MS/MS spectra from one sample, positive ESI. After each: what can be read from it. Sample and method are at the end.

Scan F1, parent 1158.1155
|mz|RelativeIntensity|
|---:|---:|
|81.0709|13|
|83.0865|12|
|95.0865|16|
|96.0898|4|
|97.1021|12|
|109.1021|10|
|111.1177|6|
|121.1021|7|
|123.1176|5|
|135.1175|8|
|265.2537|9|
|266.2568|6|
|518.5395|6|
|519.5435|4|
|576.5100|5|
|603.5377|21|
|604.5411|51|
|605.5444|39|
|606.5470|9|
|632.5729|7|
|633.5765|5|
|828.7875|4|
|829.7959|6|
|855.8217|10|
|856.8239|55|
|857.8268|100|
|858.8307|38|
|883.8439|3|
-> Ion formula C74H145N2O6+; adduct and structure open. This ion alone may not settle the call. It comes off at 18.7 min. Collision energy 25.

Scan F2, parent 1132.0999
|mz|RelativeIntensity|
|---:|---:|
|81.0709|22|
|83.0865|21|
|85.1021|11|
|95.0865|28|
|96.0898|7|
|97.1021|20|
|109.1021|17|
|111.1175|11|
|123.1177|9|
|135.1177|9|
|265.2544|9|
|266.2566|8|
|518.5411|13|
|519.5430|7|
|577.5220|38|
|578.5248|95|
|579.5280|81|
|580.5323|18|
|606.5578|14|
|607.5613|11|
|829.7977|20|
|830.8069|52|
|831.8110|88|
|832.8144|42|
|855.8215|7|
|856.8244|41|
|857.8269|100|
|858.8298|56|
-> Ion formula C72H143N2O6+; adduct and structure open. This ion alone may not settle the call. It comes off at 18.7 min. Collision energy 25.

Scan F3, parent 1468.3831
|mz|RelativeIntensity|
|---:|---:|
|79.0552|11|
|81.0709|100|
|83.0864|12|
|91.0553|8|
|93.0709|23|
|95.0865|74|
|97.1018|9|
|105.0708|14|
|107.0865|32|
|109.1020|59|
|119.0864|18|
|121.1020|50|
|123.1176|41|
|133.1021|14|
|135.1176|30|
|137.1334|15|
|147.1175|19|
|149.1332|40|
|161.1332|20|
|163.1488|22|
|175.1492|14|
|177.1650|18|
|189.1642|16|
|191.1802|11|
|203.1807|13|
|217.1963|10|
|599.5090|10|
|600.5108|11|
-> By mass alone: 149.1332 C11H17+, 147.1175 C11H15+, 137.1334 C10H17+, 135.1176 C10H15+, 133.1021 C10H13+, 123.1176 C9H15+, 121.1020 C9H13+, 119.0864 C9H11+, 109.1020 C8H13+, 107.0865 C8H11+, 105.0708 C8H9+, 97.1018 C7H13+, 95.0865 C7H11+, 93.0709 C7H9+, 91.0553 C7H7+, 83.0864 C6H11+, 81.0709 C6H9+, 79.0552 C6H7+. It comes off at 18.7 min. Collision energy 25.

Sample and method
MS platform: Thermo Q Exactive Plus Orbitrap
Study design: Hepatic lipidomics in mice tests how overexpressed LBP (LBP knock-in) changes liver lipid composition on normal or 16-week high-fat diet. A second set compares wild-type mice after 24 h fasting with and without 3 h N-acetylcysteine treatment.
Sample: method: positive mode, reversed phase C18; run type: pooled QC; material: Liver; chromatography: Reversed phase; ACQUITY UPLC CSH C18 (100 x 2.1mm,1.7um)
Data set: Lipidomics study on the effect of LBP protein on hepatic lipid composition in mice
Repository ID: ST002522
